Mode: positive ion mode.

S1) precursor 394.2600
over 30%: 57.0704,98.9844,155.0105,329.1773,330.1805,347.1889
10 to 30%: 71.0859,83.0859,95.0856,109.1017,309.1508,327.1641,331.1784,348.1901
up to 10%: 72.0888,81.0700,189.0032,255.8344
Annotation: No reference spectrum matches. No formula scored well. Small ions: 109.1017 C8H13+, 95.0856 C7H11+, 83.0859 C6H11+, 81.0700 C6H9+, 71.0859 C5H11+, 57.0704 C4H9+. RT 372 s.

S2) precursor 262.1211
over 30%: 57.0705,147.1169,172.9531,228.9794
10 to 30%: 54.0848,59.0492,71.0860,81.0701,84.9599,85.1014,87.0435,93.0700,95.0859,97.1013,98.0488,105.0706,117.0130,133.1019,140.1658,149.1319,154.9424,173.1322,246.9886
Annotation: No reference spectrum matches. No formula scored well. Small ions: 149.1319 C11H17+, 147.1169 C11H15+, 133.1019 C10H13+, 105.0706 C8H9+, 97.1013 C7H13+, 95.0859 C7H11+, 93.0700 C7H9+, 87.0435 C4H7O2+, 85.1014 C6H13+, 81.0701 C6H9+, 71.0860 C5H11+, 59.0492 C3H7O+, 57.0705 C4H9+. RT 405 s.

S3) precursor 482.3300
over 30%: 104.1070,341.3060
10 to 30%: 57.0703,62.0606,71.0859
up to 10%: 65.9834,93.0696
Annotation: Ion formula probably C27H48NO4S+. This spectrum alone may not be enough to confirm it. (p = 0.61). RT 406 s.
Possible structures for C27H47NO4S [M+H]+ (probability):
CC(CCC(=O)NCCS(C)=O)C1CCC2C3C(O)CC4CC(O)CCC4(C)C3CCC12C 0.12
CC(CCC(=O)NCCS(C)=O)C1CCC2C3CCC4CC(O)CCC4(C)C3CC(O)C12C 0.08
not listed 0.80
Peak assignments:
341.3060 = C21H41O3+
104.1070 = C5H14NO+
93.0696 = C7H9+
71.0859 = C5H11+
62.0606 = C2H8NO+
57.0703 = C4H9+

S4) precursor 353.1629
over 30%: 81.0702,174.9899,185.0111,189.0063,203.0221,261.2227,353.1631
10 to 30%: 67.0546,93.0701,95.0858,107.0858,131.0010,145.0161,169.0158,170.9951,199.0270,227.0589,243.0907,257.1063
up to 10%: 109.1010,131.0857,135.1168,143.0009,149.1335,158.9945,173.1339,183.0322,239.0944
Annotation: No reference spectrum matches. Candidate ion formulas, none certain: C17H26N2O4P+ (score 0.19, explains 93%). Small ions: 149.1335 C11H17+, 135.1168 C10H15+, 131.0857 C10H11+, 109.1010 C8H13+, 107.0858 C8H11+, 95.0858 C7H11+, 93.0701 C7H9+, 81.0702 C6H9+, 67.0546 C5H7+. RT 409 s.

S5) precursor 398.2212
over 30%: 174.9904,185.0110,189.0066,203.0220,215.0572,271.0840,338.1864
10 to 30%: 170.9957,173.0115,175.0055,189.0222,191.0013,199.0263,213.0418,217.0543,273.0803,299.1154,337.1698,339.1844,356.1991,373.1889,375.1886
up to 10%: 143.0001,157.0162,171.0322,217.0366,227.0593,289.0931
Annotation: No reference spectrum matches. Candidate ion formulas, none certain: C17H36NO7S+ (score 0.21, explains 83%). RT 418 s.

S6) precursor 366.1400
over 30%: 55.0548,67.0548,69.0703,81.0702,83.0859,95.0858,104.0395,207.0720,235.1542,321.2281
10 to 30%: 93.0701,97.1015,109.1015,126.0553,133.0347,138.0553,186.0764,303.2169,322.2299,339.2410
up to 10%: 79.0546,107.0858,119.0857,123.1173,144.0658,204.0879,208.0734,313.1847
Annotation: Ion C14H24NO10+, likely [M+H-H2O]+ of C14H25NO11; structure open. Class: Organooxygen compounds. A better scan would help confirm this. (p = 0.88). RT 437 s.
Possible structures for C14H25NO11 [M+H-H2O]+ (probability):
Glycan Lacto-N-biose, CC(=O)NC1C(O)OC(CO)C(O)C1OC1OC(CO)C(O)C(O)C1O 0.14
CC(=O)NC1C(O)C(O)OC(CO)C1OC1OC(CO)C(O)C(O)C1O (in silico) 0.12
Gal.beta.1-4GlcNAc, CC(=O)NC1C(O)OC(CO)C(OC2OC(CO)C(O)C(O)C2O)C1O 0.06
CC(=O)NC1C(O)C(CO)OC(OC2C(CO)OC(O)C(O)C2O)C1O 0.04
not listed 0.64
Peak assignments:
235.1542 = C11H23O5+
204.0879 = C8H14NO5+
186.0764 = C8H12NO4+
144.0658 = C6H10NO3+
138.0553 = C7H8NO2+
126.0553 = C6H8NO2+
123.1173 = C9H15+
119.0857 = C9H11+
109.1015 = C8H13+
107.0858 = C8H11+
97.1015 = C7H13+
95.0858 = C7H11+
93.0701 = C7H9+
83.0859 = C6H11+
81.0702 = C6H9+
79.0546 = C6H7+
69.0703 = C5H9+
67.0548 = C5H7+
55.0548 = C4H7+

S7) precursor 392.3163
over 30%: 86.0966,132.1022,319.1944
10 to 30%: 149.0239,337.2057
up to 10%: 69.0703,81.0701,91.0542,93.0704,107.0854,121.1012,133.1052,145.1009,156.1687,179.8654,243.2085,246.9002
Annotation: A weak lead: FA 18:3 amide of leucine, C24H41NO3, [M+H]+. (p = 0.64). RT 451 s.
Peak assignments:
149.0239 = C8H5O3+
145.1009 = C11H13+
132.1022 = C6H14NO2+
121.1012 = C9H13+
107.0854 = C8H11+
93.0704 = C7H9+
91.0542 = C7H7+
86.0966 = C5H12N+
81.0701 = C6H9+
69.0703 = C5H9+

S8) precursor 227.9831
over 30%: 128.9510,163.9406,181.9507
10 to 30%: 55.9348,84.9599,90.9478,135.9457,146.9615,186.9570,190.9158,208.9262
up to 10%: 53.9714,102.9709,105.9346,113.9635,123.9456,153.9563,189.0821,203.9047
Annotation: Reads as inorganic or metal-containing ion. (p = 0.80). RT 719 s.

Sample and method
Sample origin: Mus musculus
MS platform: Q Exactive
Extract: methanol-water (1:1)
Material: stomach
Method: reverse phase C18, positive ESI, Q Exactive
Study: ABX 3D Mouse Plates 1-16
Keywords: 3DMouse
